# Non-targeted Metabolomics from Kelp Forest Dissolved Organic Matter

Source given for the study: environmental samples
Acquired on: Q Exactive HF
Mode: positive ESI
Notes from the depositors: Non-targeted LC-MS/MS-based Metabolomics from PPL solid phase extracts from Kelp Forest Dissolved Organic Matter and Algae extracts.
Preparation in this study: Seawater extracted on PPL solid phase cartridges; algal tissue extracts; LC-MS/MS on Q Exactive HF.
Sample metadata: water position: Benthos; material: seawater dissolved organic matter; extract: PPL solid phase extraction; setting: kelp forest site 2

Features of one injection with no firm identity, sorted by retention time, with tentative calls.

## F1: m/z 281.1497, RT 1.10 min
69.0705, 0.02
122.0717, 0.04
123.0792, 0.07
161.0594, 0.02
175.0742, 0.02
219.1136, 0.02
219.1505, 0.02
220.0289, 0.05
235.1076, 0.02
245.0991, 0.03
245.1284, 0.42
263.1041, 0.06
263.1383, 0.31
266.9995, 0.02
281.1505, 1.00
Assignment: The ion is C14H21N2O4+.

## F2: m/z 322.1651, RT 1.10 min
74.0971, 0.12 [C4H12N+]
194.1174, 0.44 [C11H16NO2+]
274.1870, 0.05
290.1607, 0.05
322.1653, 1.00 [precursor]
Assignment: C17H24NO5+; most likely C17H23NO5 as [M+H]+. No structure assigned. This scan alone may not settle the call.

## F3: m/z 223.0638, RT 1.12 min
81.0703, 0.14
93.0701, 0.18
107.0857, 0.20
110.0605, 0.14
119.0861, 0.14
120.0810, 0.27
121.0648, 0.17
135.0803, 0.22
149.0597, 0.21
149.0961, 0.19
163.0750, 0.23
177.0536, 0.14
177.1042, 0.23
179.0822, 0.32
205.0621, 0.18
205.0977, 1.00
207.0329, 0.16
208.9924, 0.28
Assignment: By mass alone: 135.0803 C9H11O+, 121.0648 C8H9O+, 120.0810 C8H10N+, 119.0861 C9H11+, 110.0605 C6H8NO+, 107.0857 C8H11+, 93.0701 C7H9+, 81.0703 C6H9+. Often a marker: 120.0810 (phenylalanine immonium); isomers are possible. No confident formula. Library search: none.

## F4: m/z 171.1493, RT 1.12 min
55.0549, 0.10 [C4H7+]
72.0450, 0.85 [C3H6NO+ loss of C6H13N]
83.0497, 0.05 [C5H7O+ loss of C4H12N2]
83.0860, 0.24 [C6H11+ loss of C3H8N2O]
89.0714, 1.00 [C3H9N2O+ loss of C6H10]
100.1123, 0.04 [C6H14N+ loss of C3H5NO]
111.0442, 0.08
112.0478, 0.04
129.1024, 0.13 [C6H13N2O+ loss of C3H6]
148.9768, 0.13
171.1492, 0.88 [precursor]
Assignment: C9H19N2O+; most likely C9H18N2O as [M+H]+. No structure assigned.
Structure candidates for C9H18N2O [M+H]+, most likely first: 14% 3-Cyclohexyl-1,1-dimethylurea, CN(C)C(=O)NC1CCCCC1; 86% other

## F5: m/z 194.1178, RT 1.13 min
58.0657, 0.03 [C3H8N+]
121.0884, 0.06 [C8H11N+•]
124.0760, 0.01 [C7H10NO+ loss of C4H6O]
134.0961, 0.02 [C9H12N+ loss of C2H4O2]
135.0440, 0.09 [C8H7O2+ loss of C3H9N]
141.9705, 0.03
147.1168, 0.11
148.1121, 0.02 [C10H14N+ loss of CH2O2]
149.0602, 0.01 [C9H9O2+ loss of C2H7N]
152.0709, 0.01 [C8H10NO2+ loss of C3H6]
162.0911, 0.01 [C10H12NO+ loss of CH4O]
166.0861, 0.02 [C9H12NO2+ loss of C2H4]
170.9736, 0.03
176.0329, 0.01
176.0704, 0.02
176.1073, 0.04 [C11H14NO+ loss of H2O]
176.1430, 0.02
194.1177, 1.00 [precursor]
Assignment: The ion is C11H16NO2+.

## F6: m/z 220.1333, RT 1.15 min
60.0450, 0.04 [C2H6NO+]
67.0547, 0.02 [C5H7+]
83.0492, 0.03 [C5H7O+]
84.0446, 0.06 [C4H6NO+]
88.0758, 0.04 [C4H10NO+]
110.0604, 0.03 [C6H8NO+]
111.0442, 0.13 [C6H7O2+]
126.0546, 0.06 [C6H8NO2+ loss of C7H10]
128.0708, 0.29 [C6H10NO2+ loss of C7H8]
139.9628, 0.02
147.1048, 0.03 [C10H13N+•]
170.0811, 0.25
174.0922, 0.02 [C11H12NO+ loss of C2H6O]
174.1278, 0.02 [C12H16N+ loss of CH2O2]
188.0909, 0.05
196.9400, 0.05
202.1231, 0.03 [C13H16NO+ loss of H2O]
220.1327, 1.00 [precursor]
Assignment: C13H18NO2+; most likely C13H17NO2 as [M+H]+. No structure assigned.

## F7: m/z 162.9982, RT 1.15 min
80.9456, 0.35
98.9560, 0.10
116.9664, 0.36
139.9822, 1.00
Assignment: Reads as inorganic or metal-containing ion.

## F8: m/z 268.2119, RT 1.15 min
57.0706, 0.07 [C4H9+]
74.0970, 1.00
194.1179, 0.05
218.8374, 0.10
250.1073, 0.08
Assignment: Ion formula probably C12H30NO5+.

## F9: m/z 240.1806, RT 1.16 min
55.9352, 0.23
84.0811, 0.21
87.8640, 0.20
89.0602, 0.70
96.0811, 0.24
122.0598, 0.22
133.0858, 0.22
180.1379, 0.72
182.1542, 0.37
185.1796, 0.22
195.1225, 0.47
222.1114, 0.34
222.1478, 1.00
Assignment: The ion is C10H26NO5+. This scan alone may not settle the call.

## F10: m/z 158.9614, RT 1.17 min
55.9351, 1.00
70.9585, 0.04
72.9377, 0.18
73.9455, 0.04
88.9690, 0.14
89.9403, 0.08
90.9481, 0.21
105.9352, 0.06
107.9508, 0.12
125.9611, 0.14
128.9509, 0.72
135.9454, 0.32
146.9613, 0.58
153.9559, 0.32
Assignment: Reads as inorganic or metal-containing ion.

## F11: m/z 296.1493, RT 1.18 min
74.0971, 0.18 [C4H12N+]
85.0778, 0.09
88.0398, 0.20 [C3H6NO2+]
94.9205, 0.08
178.0866, 0.10 [C10H12NO2+]
236.1286, 0.13 [C13H18NO3+ loss of C2H4O2]
238.1081, 0.11 [C12H16NO4+ loss of C3H6O]
278.1059, 0.09
289.3143, 0.08
296.1494, 1.00 [precursor]
Assignment: C15H22NO5+; most likely C15H21NO5 as [M+H]+. No structure assigned.

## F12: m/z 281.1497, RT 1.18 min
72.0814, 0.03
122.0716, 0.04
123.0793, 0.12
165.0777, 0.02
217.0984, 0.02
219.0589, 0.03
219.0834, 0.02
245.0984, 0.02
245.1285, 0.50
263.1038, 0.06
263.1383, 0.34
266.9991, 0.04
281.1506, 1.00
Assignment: The ion is C14H21N2O4+.

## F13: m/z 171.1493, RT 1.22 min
55.0549, 0.13 [C4H7+]
72.0450, 0.93 [C3H6NO+ loss of C6H13N]
72.0814, 0.04 [C4H10N+ loss of C5H9NO]
83.0497, 0.05 [C5H7O+ loss of C4H12N2]
83.0861, 0.26 [C6H11+ loss of C3H8N2O]
84.0811, 0.09 [C5H10N+ loss of C4H9NO]
89.0714, 0.97 [C3H9N2O+ loss of C6H10]
100.1123, 0.04 [C6H14N+ loss of C3H5NO]
111.0443, 0.11
112.0476, 0.05
112.0759, 0.05 [C6H10NO+ loss of C3H9N]
125.0600, 0.04
129.0736, 0.05
129.1024, 0.67 [C6H13N2O+ loss of C3H6]
141.9700, 0.04
148.9772, 0.13
153.1026, 0.04
171.1492, 1.00 [precursor]
Assignment: [M+H]+ of C9H18N2O; best candidate, uncertain: 3-Cyclohexyl-1,1-dimethylurea, CN(C)C(=O)NC1CCCCC1.
Structure candidates for C9H18N2O [M+H]+, most likely first: 61% 3-Cyclohexyl-1,1-dimethylurea, CN(C)C(=O)NC1CCCCC1; 39% other

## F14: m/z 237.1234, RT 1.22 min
55.9352, 0.07
107.0858, 0.05 [C8H11+]
131.0859, 0.04 [C10H11+]
135.0808, 0.04 [C9H11O+]
146.0605, 0.09 [C9H8NO+ loss of C3H9NO2]
149.0959, 0.05 [C10H13O+ loss of C2H4N2O2]
163.0753, 0.05 [C10H11O2+ loss of C2H6N2O]
177.0898, 0.08
177.1049, 0.05
183.9123, 0.08
191.1182, 0.05 [C11H15N2O+ loss of CH2O2]
201.9229, 0.06
203.9394, 0.04
213.9217, 0.18
219.0772, 0.06
219.1128, 0.38 [C12H15N2O2+ loss of H2O]
219.1504, 0.05
237.1237, 1.00 [precursor]
Assignment: C12H17N2O3+; most likely C12H16N2O3 as [M+H]+. No structure assigned.
Structure candidates for C12H16N2O3 [M+H]+, most likely first: 49% Cyclobarbital, CCC1(C2=CCCCC2)C(=O)NC(=O)NC1=O; 51% other

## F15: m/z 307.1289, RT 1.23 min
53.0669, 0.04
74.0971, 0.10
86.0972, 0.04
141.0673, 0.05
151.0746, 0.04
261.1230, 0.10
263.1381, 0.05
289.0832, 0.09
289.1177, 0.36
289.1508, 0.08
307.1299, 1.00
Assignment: Ion formula probably C15H19N2O5+.

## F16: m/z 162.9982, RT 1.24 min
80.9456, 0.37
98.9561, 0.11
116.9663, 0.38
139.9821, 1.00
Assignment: Reads as inorganic or metal-containing ion.

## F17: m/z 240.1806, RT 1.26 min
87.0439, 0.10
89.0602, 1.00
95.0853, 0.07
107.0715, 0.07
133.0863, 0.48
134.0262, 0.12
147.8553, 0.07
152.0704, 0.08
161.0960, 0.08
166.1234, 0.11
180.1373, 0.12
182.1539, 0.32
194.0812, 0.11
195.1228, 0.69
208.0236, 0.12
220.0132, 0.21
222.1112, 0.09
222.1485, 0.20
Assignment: Ion formula probably C10H26NO5+.

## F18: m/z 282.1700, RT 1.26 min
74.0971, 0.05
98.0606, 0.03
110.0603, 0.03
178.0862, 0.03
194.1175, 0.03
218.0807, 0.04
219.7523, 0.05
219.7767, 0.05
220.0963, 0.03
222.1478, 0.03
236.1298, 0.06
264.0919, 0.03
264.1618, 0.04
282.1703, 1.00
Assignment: C15H24NO4+; most likely C15H23NO4 as [M+H]+. No structure assigned.

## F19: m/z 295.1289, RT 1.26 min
56.9652, 0.06
83.0498, 0.09 [C5H7O+]
93.0703, 0.06 [C7H9+]
110.0607, 0.06 [C6H8NO+]
138.0548, 0.06 [C7H8NO2+]
147.0807, 0.06 [C10H11O+]
206.0820, 0.08 [C11H12NO3+ loss of C3H7NO2]
221.2267, 0.10
231.1118, 0.13
232.0973, 0.12 [C13H14NO3+ loss of CH5NO2]
245.0925, 0.07 [C13H13N2O3+ loss of CH6O2]
249.1246, 0.14 [C13H17N2O3+ loss of CH2O2]
259.1102, 0.10
263.1000, 0.09
277.0847, 0.13
277.1182, 0.38 [C14H17N2O4+ loss of H2O]
277.1514, 0.11
295.1296, 1.00 [precursor]
Assignment: C14H19N2O5+; most likely C14H18N2O5 as [M+H]+. No structure assigned.

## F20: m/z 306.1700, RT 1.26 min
51.0014, 0.02
74.0611, 0.02 [C3H8NO+]
74.0971, 0.03 [C4H12N+]
84.0450, 0.03 [C4H6NO+]
96.0810, 0.07 [C6H10N+]
98.0611, 0.02 [C5H8NO+]
186.0921, 0.03 [C12H12NO+]
200.1078, 0.03 [C13H14NO+]
256.1301, 0.02
274.1440, 0.07 [C16H20NO3+ loss of CH4O]
283.0749, 0.04
288.1267, 0.04
288.1602, 0.03 [C17H22NO3+ loss of H2O]
296.0536, 0.03
306.1701, 1.00 [precursor]
Assignment: Ion formula probably C17H24NO4+.
Structure candidates for C17H23NO4 [M+H]+, most likely first: 17% COC1CC=C2CCN3CCCC4(O)COC(=O)C=C4C23C1; 6% COC1CC=C2CCN3CCCC4(CO)OC(=O)C=C4C23C1; 3% COC1OC(Cc2ccccc2C(=O)O)CC1N1CCCC1; 74% other

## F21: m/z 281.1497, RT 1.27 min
96.0446, 0.05 [C5H6NO+]
99.0442, 0.04 [C5H7O2+]
110.0603, 0.04 [C6H8NO+]
123.0794, 0.04
147.0802, 0.04 [C10H11O+]
165.1123, 0.03 [C7H17O4+]
166.0861, 0.04 [C9H12NO2+]
207.1120, 0.06
219.1124, 0.05 [C12H15N2O2+ loss of C2H6O2]
235.1085, 0.04 [C12H15N2O3+ loss of C2H6O]
237.1221, 0.06
245.0901, 0.05
245.1282, 0.13 [C14H17N2O2+ loss of 2 H2O]
263.1021, 0.16
263.1389, 0.29 [C14H19N2O3+ loss of H2O]
264.0875, 0.04
266.9988, 0.04
281.1506, 1.00 [precursor]
Assignment: Ion formula probably C14H21N2O4+.

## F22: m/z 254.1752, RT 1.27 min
53.0821, 0.02
70.0660, 0.03 [C4H8N+]
72.0958, 0.02
112.0877, 0.03
127.0389, 0.03 [C6H7O3+]
166.0864, 0.03 [C9H12NO2+ loss of C5H12O]
180.1384, 0.03 [C11H18NO+ loss of C3H6O2]
194.1195, 0.03
218.0462, 0.02
236.0917, 0.04
236.1651, 0.06 [C14H22NO2+ loss of H2O]
254.1752, 1.00 [precursor]
Assignment: C14H24NO3+; most likely C14H23NO3 as [M+H]+. No structure assigned.
Structure candidates for C14H23NO3 [M+H]+, most likely first: 16% CCCC(C)N(C)CC(O)c1ccc(O)c(O)c1; 3% 1-(2,5-dimethoxyphenyl)-2-(propan-2-ylamino)propan-1-ol, COc1ccc(OC)c(C(O)C(C)NC(C)C)c1; 81% other

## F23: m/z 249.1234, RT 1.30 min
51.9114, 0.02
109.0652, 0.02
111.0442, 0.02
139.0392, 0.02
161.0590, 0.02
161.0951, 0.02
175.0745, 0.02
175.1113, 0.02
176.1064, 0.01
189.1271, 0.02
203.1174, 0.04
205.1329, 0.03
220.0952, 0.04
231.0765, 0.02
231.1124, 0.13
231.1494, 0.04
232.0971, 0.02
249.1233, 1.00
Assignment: The ion is C13H17N2O3+.

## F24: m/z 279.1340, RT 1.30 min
83.0490, 0.04 [C5H7O+]
87.0441, 0.03 [C4H7O2+]
116.0710, 0.06 [C5H10NO2+]
119.0859, 0.04 [C9H11+]
135.0809, 0.03 [C9H11O+]
136.0755, 0.10 [C8H10NO+]
149.0234, 0.04 [C8H5O3+]
152.0702, 0.04 [C8H10NO2+]
163.0869, 0.06 [C9H11N2O+]
195.0287, 0.03
217.1317, 0.05
230.1979, 0.03
233.1281, 0.05 [C13H17N2O2+ loss of CH2O2]
243.1126, 0.05 [C14H15N2O2+ loss of 2 H2O]
247.1067, 0.04
261.0890, 0.07
261.1226, 0.24
279.1350, 1.00 [precursor]
Assignment: C14H19N2O4+; most likely C14H18N2O4 as [M+H]+. No structure assigned. This scan alone may not settle the call.

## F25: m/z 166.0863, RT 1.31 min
56.0503, 0.05 [C3H6N+]
67.0549, 0.08 [C5H7+ loss of C4H5NO2]
74.0606, 0.06 [C3H8NO+ loss of C6H4O]
82.0293, 0.09 [C4H4NO+ loss of C5H8O]
95.0497, 0.05 [C6H7O+ loss of C3H5NO]
114.9710, 0.06
118.0865, 0.67
120.0445, 0.10 [C7H6NO+ loss of C2H6O]
122.0601, 0.06 [C7H8NO+ loss of C2H4O]
123.0682, 0.14 [C7H9NO+•]
124.0760, 0.05 [C7H10NO+ loss of C2H2O]
137.9868, 0.06
138.0547, 0.12 [C7H8NO2+ loss of C2H4]
138.0914, 0.14 [C8H12NO+ loss of CO]
142.9666, 0.09
148.0394, 0.09
151.0628, 0.21 [C8H9NO2+•]
166.0864, 1.00 [precursor]
Assignment: The ion is C9H12NO2+.
